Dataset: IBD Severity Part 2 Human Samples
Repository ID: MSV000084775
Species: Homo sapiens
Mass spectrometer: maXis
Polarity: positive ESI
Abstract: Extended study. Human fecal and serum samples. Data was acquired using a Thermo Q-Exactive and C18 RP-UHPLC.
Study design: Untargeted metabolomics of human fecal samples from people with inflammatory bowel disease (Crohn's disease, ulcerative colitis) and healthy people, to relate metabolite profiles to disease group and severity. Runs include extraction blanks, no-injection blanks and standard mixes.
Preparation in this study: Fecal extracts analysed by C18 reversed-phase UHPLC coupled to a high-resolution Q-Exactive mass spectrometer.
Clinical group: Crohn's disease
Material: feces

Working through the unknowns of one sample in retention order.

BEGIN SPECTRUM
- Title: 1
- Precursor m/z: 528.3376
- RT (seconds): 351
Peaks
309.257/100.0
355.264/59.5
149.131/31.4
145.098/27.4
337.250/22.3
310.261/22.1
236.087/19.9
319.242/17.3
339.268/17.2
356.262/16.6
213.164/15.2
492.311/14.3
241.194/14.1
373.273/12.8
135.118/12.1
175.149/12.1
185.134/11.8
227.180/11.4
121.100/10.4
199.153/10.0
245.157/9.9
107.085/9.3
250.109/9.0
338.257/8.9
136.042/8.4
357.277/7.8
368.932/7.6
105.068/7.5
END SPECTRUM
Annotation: C31H46NO6+; most likely C31H45NO6 as [M+H]+. No structure assigned. Class: Steroids and steroid derivatives. A better scan would help confirm this. (p = 0.83).
Structure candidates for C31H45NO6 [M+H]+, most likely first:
- CC(CCC(=O)Nc1ccc(O)c(C(=O)O)c1)C1CCC2C3CCC4CC(O)CCC4(C)C3CC(O)C12C (in silico), p=12%
- CC(CCC(=O)Nc1ccc(O)c(C(=O)O)c1)C1CCC2C3C(O)CC4CC(O)CCC4(C)C3CCC12C, p=5%
- not listed, p=83%
Annotated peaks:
- 105.068: C8H9+
- 107.085: C8H11+
- 121.100: C9H13+
- 149.131: C11H17+
- 175.149: C13H19+
- 213.164: C16H21+
- 227.180: C17H23+
- 241.194: C18H25+
- 309.257: C23H33+
- 319.242: C24H31+
- 337.250: C24H33O+
- 339.268: C24H35O+
- 355.264: C24H35O2+
- 357.277: C24H37O2+
- 373.273: C24H37O3+
- 492.311: C31H42NO4+ (loss of 2 H2O)

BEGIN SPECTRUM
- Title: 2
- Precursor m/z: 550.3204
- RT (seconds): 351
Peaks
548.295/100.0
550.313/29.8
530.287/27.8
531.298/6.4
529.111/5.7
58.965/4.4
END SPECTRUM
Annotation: Ion formula C31H45NNaO6+; adduct and structure open. A better scan would help confirm this.

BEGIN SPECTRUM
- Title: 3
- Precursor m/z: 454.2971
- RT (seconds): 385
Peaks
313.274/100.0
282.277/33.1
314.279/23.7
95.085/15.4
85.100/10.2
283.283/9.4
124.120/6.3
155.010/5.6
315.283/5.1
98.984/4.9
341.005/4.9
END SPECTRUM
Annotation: Likely the lipid LPE 16:0 (C21H44NO7P, [M+H]+). (p = 0.82).
Annotated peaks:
- 85.100: C6H13+
- 95.085: C7H11+
- 98.984: H4O4P+
- 155.010: C3H8O5P+
- 282.277: C18H36NO+
- 313.274: C19H37O3+

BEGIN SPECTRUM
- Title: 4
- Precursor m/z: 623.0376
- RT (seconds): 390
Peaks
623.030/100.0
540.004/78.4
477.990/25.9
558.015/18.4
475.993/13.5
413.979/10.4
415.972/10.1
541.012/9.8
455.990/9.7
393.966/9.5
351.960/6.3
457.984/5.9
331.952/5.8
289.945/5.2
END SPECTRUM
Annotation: Reads as inorganic or metal-containing ion. A better scan would help confirm this. (p = 0.77)

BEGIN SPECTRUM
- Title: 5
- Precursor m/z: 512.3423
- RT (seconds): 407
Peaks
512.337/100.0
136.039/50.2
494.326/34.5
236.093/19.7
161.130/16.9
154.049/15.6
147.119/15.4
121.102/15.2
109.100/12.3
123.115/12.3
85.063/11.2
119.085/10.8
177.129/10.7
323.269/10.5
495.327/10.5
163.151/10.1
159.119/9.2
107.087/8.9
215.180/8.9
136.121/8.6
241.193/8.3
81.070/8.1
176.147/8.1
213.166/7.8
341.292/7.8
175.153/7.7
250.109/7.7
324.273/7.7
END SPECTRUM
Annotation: Tentative composition C28H50NO5S+. (p = 0.62).
Annotated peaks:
- 81.070: C6H9+
- 85.063: C5H9O+
- 109.100: C8H13+
- 119.085: C9H11+
- 121.102: C9H13+
- 123.115: C9H15+
- 136.039: C7H6NO2+
- 147.119: C8H19S+
- 154.049: C7H8NO3+
- 159.119: C9H19S+
- 161.130: C12H17+
- 176.147: C9H22NS+
- 177.129: C9H21OS+
- 213.166: C13H25S+
- 236.093: C9H18NO4S+
- 241.193: C18H25+
- 250.109: C10H20NO4S+
- 324.273: C20H38NS+
- 494.326: C28H48NO4S+ (loss of H2O)
- 512.337: C28H50NO5S+ precursor

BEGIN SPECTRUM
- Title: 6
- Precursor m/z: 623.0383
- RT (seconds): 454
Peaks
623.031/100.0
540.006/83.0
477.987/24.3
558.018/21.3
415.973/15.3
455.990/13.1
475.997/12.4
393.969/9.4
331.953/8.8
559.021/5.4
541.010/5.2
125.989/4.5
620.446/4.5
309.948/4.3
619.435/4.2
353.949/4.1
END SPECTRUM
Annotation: Reads as inorganic or metal-containing ion. A better scan would help confirm this. (p = 0.78)

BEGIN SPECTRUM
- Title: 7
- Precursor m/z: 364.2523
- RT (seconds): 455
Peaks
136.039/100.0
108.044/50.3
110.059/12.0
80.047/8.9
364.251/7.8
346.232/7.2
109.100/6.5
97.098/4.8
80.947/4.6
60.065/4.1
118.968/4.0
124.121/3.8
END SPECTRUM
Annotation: Likely 2-hydroxy-5-(tetradecanoylamino)benzoic acid, CCCCCCCCCCCCCC(=O)Nc1ccc(O)c(C(=O)O)c1 or a close isomer (C21H33NO4, [M+H]+). Class: Benzene and substituted derivatives. (p = 0.77).
Structure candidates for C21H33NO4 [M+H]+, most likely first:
- 2-hydroxy-5-(tetradecanoylamino)benzoic acid, CCCCCCCCCCCCCC(=O)Nc1ccc(O)c(C(=O)O)c1, p=77%
- not listed, p=23%
Annotated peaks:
- 108.044: C6H6NO+
- 109.100: C8H13+
- 110.059: C6H8NO+
- 136.039: C7H6NO2+
- 346.232: C21H32NO3+ (loss of H2O)

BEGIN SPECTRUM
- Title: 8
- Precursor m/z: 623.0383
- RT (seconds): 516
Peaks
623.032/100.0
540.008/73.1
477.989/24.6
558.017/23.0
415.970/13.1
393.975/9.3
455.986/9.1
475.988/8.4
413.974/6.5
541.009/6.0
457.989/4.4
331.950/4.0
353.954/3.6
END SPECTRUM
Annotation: Reads as inorganic or metal-containing ion. A better scan would help confirm this. (p = 0.76)

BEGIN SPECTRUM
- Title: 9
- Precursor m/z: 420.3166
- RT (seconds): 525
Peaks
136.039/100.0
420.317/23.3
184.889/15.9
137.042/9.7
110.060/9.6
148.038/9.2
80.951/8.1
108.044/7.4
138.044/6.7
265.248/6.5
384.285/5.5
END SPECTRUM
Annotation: Likely 2-hydroxy-5-(octadecanoylamino)benzoic acid, CCCCCCCCCCCCCCCCCC(=O)Nc1ccc(O)c(C(=O)O)c1 or a close isomer (C25H41NO4, [M+H]+). Class: Benzene and substituted derivatives. A better scan would help confirm this. (p = 0.71).
Structure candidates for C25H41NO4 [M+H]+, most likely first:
- 2-hydroxy-5-(octadecanoylamino)benzoic acid, CCCCCCCCCCCCCCCCCC(=O)Nc1ccc(O)c(C(=O)O)c1, p=71%
- not listed, p=29%
Annotated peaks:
- 108.044: C6H6NO+
- 110.060: C6H8NO+
- 136.039: C7H6NO2+
- 148.038: C8H6NO2+
- 265.248: C18H33O+
- 384.285: C25H38NO2+ (loss of 2 H2O)

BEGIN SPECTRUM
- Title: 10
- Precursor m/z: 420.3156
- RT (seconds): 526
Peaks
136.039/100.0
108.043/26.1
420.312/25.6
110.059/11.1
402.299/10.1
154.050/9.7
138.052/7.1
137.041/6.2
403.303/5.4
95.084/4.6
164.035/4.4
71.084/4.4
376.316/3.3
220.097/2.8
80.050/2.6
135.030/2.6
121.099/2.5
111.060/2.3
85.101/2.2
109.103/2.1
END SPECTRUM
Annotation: Likely 2-hydroxy-5-(octadecanoylamino)benzoic acid, CCCCCCCCCCCCCCCCCC(=O)Nc1ccc(O)c(C(=O)O)c1 or a close isomer (C25H41NO4, [M+H]+). Class: Benzene and substituted derivatives. (p = 0.76).
Structure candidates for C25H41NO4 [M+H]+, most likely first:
- 2-hydroxy-5-(octadecanoylamino)benzoic acid, CCCCCCCCCCCCCCCCCC(=O)Nc1ccc(O)c(C(=O)O)c1, p=76%
- not listed, p=24%
Annotated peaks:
- 71.084: C5H11+
- 95.084: C7H11+
- 108.043: C6H6NO+
- 110.059: C6H8NO+
- 136.039: C7H6NO2+
- 138.052: C7H8NO2+
- 154.050: C7H8NO3+
- 164.035: C8H6NO3+
- 402.299: C25H40NO3+ (loss of H2O)
- 420.312: C25H42NO4+ precursor

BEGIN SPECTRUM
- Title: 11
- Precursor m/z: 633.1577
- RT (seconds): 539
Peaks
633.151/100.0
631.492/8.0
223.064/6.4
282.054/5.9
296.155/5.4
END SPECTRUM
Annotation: Reads as siloxane background ion. A better scan would help confirm this. (p = 0.93)

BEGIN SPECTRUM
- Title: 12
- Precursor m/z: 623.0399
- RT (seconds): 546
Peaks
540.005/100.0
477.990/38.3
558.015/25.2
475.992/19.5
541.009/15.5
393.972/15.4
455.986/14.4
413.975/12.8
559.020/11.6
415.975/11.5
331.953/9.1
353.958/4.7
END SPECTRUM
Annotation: Reads as inorganic or metal-containing ion. A better scan would help confirm this. (p = 0.74)

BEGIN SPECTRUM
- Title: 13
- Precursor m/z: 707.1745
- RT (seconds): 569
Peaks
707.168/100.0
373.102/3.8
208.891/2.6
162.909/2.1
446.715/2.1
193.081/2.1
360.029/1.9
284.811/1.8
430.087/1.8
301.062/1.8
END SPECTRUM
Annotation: Reads as siloxane background ion. A better scan would help confirm this. (p = 0.93)

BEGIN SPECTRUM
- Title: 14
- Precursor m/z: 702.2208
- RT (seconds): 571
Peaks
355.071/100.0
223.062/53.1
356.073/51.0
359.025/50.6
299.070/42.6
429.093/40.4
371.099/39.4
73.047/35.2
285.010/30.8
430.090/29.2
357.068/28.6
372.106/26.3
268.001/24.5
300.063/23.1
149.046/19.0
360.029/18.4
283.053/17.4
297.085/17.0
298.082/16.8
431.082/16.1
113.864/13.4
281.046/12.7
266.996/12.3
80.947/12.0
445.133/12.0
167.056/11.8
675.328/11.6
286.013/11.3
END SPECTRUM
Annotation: Reads as siloxane background ion. (p = 0.95)

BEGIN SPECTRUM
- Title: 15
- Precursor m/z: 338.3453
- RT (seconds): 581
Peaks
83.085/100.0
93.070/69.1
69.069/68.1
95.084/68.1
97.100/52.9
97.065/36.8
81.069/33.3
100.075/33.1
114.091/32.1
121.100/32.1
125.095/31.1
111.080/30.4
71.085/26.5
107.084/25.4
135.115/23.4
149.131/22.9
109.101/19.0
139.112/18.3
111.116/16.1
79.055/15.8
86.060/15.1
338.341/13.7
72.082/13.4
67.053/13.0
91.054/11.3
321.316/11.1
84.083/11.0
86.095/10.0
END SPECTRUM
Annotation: C22H44NO+; most likely C22H43NO as [M+H]+. No structure assigned. A better scan would help confirm this. (p = 0.75).
Annotated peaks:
- 67.053: C5H7+
- 69.069: C5H9+
- 71.085: C5H11+
- 72.082: C4H10N+
- 79.055: C6H7+
- 81.069: C6H9+
- 83.085: C6H11+
- 86.060: C4H8NO+
- 86.095: C5H12N+
- 91.054: C7H7+
- 93.070: C7H9+
- 95.084: C7H11+
- 97.065: C6H9O+
- 97.100: C7H13+
- 100.075: C5H10NO+
- 107.084: C8H11+
- 109.101: C8H13+
- 111.080: C7H11O+
- 111.116: C8H15+
- 114.091: C6H12NO+
- 121.100: C9H13+
- 125.095: C8H13O+
- 135.115: C10H15+
- 139.112: C9H15O+
- 149.131: C11H17+
- 321.316: C22H41O+ (loss of NH3)
- 338.341: C22H44NO+ precursor

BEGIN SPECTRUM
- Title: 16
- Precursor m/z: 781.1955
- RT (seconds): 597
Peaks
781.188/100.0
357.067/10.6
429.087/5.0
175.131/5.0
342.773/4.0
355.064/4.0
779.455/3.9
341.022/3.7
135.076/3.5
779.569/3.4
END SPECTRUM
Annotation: Reads as siloxane background ion. A better scan would help confirm this. (p = 0.93)

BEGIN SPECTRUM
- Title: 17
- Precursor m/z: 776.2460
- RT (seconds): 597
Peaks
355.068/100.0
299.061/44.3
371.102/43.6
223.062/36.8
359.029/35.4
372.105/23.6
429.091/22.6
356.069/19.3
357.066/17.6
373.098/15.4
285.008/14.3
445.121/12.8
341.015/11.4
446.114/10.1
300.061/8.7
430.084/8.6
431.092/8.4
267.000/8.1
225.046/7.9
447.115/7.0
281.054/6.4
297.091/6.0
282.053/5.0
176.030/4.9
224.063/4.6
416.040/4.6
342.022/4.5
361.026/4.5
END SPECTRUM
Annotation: Reads as siloxane background ion. (p = 0.95)

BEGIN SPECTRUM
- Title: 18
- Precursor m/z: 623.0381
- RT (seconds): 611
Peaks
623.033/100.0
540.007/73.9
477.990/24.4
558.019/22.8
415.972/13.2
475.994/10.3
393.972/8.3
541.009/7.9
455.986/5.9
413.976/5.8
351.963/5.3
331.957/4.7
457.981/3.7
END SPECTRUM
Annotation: Reads as inorganic or metal-containing ion. A better scan would help confirm this. (p = 0.78)

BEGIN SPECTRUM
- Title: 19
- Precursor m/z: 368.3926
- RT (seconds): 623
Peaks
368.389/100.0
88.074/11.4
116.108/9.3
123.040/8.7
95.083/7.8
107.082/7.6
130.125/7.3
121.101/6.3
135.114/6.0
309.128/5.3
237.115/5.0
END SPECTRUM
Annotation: C24H50NO+; most likely C24H49NO as [M+H]+. No structure assigned. A better scan would help confirm this. (p = 0.72).
Structure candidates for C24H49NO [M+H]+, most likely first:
- 4-icosylmorpholine, CCCCCCCCCCCCCCCCCCCCN1CCOCC1, p=39%
- not listed, p=61%
Annotated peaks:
- 88.074: C4H10NO+
- 95.083: C7H11+
- 116.108: C6H14NO+
- 121.101: C9H13+
- 135.114: C10H15+
- 368.389: C24H50NO+ precursor
